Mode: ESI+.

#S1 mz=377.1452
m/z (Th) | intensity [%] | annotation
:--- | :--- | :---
243.087 | 100 | 
377.145 | 37 | precursor
244.087 | 22 | C16H10N3+
172.086 | 17 | C10H10N3+
200.081 | 11 | C11H10N3O+
120.080 | 11 | C8H10N+
129.102 | 10 | C6H13N2O+
136.075 | 8 | C8H10NO+
359.130 | 8 | 
110.070 | 7 | C5H8N3+
ID: [M+H]+ of C17H20N4O6; best candidate, uncertain: Riboflavin, Cc1cc2nc3c(=O)[nH]c(=O)nc-3n(CC(O)C(O)C(O)CO)c2cc1C. Likely class: Pteridines and derivatives. A better scan would help confirm this. tR 2.8 min.
Chance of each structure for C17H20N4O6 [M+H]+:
Riboflavin, Cc1cc2nc3c(=O)[nH]c(=O)nc-3n(CC(O)C(O)C(O)CO)c2cc1C: 0.63
Cc1cc2nc(-c3nnco3)c(=O)n(CC(O)C(O)C(O)CO)c2cc1C: 0.07
Cc1cc2nc3[nH]c(=O)n(CC(O)C(O)C(O)CO)c(=O)c3nc2cc1C: 0.05
Cc1cccc2c1nc1c(=O)n(C)c(=O)nc-1n2CC(O)C(O)C(O)CO: 0.05
not listed: 0.20

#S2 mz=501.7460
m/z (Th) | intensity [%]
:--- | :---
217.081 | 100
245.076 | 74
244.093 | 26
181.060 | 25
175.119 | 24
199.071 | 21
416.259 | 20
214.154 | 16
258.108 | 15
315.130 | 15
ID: No annotation. tR 2.8 min.

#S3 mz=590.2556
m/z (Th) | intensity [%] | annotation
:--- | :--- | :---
110.072 | 100 | C5H8N3+
590.257 | 86 | 
303.146 | 73 | C15H19N4O3+
129.104 | 35 | 
425.178 | 33 | 
242.115 | 29 | 
181.059 | 26 | 
215.140 | 25 | C10H19N2O3+
175.121 | 25 | 
185.099 | 21 | 
ID: Ion C26H36N7O9+, likely [M+H]+ of C26H35N7O9; structure open. Likely class: Polypeptides. A better scan would help confirm this. tR 2.8 min.
Chance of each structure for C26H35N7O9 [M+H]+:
CC(NC(=O)C(CO)NC(=O)C(N)CCC(=O)O)C(=O)NC(Cc1cnc[nH]1)C(=O)NC(Cc1ccccc1)C(=O)O (in silico): 0.19
not listed: 0.81

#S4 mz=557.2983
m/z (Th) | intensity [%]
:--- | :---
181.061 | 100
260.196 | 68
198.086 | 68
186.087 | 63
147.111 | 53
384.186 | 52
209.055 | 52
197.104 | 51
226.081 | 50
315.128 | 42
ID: No annotation. tR 2.8 min.

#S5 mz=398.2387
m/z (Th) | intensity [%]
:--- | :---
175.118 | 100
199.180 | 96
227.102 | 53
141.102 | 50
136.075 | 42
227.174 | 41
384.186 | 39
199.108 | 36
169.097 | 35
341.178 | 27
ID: Unassigned. tR 2.8 min.

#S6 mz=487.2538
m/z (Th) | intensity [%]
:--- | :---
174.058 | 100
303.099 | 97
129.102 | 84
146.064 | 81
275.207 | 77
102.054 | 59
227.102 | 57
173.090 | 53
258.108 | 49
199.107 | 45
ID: Small ions: 102.054 C4H8NO2+. tR 2.9 min.

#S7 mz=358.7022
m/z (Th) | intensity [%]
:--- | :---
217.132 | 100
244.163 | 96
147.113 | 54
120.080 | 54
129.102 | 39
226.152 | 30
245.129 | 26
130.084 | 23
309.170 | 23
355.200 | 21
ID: Small ions: 120.080 C8H10N+. Commonly read as 120.080 (phenylalanine immonium), though other structures fit. tR 2.9 min.

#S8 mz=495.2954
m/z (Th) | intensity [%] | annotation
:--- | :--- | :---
495.296 | 100 | precursor
466.268 | 29 | C27H36N3O4+ (loss of CH3N)
478.270 | 15 | C28H36N3O4+ (loss of NH3)
225.091 | 13 | C15H13O2+
421.211 | 10 | C25H29N2O4+ (loss of C3H10N2)
467.271 | 10 | 
452.251 | 9 | C26H34N3O4+ (loss of C2H5N)
155.118 | 8 | C8H15N2O+
112.113 | 5 | C7H14N+
479.273 | 5 | 
ID: Ion C28H39N4O4+, likely [M+H]+ of C28H38N4O4; structure open. Likely class: Macrolactams. tR 2.9 min.
Chance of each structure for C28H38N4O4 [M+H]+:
O=C1CC2NCCCNCCCCN(CCCN1)C(=O)CCc1ccc(O)c(c1)Oc1ccc2cc1 (in silico): 0.17
not listed: 0.83

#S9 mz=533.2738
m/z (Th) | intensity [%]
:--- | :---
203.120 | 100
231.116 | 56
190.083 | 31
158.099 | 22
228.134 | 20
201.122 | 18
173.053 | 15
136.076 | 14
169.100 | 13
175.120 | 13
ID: Unassigned. tR 2.9 min.

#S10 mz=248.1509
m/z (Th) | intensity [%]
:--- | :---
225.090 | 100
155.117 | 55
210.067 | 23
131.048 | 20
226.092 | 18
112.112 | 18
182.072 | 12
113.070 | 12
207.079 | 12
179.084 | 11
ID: Small ions: 112.112 C7H14N+. tR 2.9 min.

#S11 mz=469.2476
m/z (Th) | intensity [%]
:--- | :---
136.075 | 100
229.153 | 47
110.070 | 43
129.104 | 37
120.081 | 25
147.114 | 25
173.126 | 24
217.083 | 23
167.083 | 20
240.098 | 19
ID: Small ions: 120.081 C8H10N+. Commonly read as 120.081 (phenylalanine immonium), though other structures fit. tR 3.0 min.

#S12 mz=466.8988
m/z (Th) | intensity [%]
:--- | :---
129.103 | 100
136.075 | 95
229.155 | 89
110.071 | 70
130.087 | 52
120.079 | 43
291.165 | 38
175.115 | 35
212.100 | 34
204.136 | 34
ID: Small ions: 130.087 C6H12NO2+, 129.103 C6H13N2O+. tR 3.0 min.

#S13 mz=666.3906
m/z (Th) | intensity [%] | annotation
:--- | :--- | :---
666.392 | 100 | precursor
209.139 | 96 | 
237.135 | 71 | 
332.208 | 36 | 
110.071 | 32 | C5H8N3+
187.106 | 26 | 
350.218 | 26 | 
164.116 | 25 | 
520.322 | 24 | 
448.254 | 21 | 
ID: Ion C30H52N9O8+, likely [M+H]+ of C30H51N9O8; structure open. tR 3.0 min.

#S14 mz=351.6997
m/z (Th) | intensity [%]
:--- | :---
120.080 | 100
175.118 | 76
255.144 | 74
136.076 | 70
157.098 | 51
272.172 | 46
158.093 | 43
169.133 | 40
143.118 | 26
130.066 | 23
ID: Small ions: 130.066 C9H8N+, 120.080 C8H10N+. Commonly read as 130.066 (indole methylene), 120.080 (phenylalanine immonium), though other structures fit. tR 3.0 min.

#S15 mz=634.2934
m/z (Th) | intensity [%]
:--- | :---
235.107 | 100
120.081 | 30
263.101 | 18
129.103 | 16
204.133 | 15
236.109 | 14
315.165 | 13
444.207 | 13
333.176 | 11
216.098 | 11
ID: Small ions: 129.103 C6H13N2O+, 120.081 C8H10N+. Commonly read as 120.081 (phenylalanine immonium), though other structures fit. tR 3.2 min.

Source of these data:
Species: Mus musculus
Mass spectrometer: maXis
Preparation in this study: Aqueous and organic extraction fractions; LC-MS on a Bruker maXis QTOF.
Extract: aqueous
Project: Mouse dataset
